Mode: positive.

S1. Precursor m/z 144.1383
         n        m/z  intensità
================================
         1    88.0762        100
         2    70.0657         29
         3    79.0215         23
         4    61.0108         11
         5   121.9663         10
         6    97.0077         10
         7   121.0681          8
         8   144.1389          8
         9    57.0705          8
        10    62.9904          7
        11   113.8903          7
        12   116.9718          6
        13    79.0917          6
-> Mass differences fit C4H8 to 88.0762. Assigned ions: 88.0762 C4H10NO+, 70.0657 C4H8N+, 57.0705 C4H9+. Ion C8H18NO+, likely [M+H]+ of C8H17NO; structure open. RT = 3.5 min

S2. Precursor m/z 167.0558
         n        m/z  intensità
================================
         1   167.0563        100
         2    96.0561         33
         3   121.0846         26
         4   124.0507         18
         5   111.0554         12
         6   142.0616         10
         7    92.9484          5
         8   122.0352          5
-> Mass differences fit HNCO to 124.0507, CH3NO to 122.0352. Ion formula probably C6H7N4O2+. Possibly formed in the source. RT = 3.6 min

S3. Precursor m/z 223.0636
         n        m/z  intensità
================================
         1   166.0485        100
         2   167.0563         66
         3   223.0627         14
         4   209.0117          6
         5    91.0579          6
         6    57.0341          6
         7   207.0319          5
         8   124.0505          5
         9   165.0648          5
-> By mass alone: 124.0505 C5H6N3O+. RT = 3.6 min

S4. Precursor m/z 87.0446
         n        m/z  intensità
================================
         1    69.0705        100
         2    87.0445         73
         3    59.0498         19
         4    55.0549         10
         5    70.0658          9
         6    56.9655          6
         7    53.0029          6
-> Mass differences fit CO to 59.0498. RT = 3.7 min

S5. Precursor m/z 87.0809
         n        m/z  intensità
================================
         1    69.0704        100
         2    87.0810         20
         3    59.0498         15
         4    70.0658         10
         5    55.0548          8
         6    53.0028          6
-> Mass differences fit H2O to 69.0704, C2H4 to 59.0498. By mass alone: 69.0704 C5H9+, 55.0548 C4H7+. RT = 3.4 min

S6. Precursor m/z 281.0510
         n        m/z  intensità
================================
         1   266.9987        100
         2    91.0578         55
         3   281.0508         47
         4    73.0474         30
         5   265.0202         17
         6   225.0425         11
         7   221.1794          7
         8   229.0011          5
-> Likely siloxane background ion. RT = 3.7 min

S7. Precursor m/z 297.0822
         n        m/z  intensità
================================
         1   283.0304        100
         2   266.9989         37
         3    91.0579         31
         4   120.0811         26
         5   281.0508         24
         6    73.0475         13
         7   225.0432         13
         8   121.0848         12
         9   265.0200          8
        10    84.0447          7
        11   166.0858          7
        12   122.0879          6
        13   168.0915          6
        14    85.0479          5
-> Probably not a sample metabolite as such: iron adduct ion, FeC10H25O4S+. RT = 3.5 min

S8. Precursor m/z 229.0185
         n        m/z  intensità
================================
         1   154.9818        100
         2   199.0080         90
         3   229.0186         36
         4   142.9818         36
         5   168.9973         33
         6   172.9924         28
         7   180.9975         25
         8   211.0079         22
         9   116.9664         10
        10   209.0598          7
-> Mass differences fit H2O to 211.0079, CH2O to 199.0080, C2H4O2 to 168.9973. RT = 3.4 min

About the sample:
Sample origin: Synechococcus elongatus
Mass spectrometer: Q Exactive HF
Study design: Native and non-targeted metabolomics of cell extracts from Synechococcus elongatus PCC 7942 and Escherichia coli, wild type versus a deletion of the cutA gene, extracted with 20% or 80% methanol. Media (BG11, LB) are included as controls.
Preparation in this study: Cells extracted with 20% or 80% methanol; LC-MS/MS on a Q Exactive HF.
Strain: PCC 7942
Extract: 20% methanol
Genotype: cutA deletion
Title: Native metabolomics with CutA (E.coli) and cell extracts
Keywords: Native metabolomics, CutA
Repository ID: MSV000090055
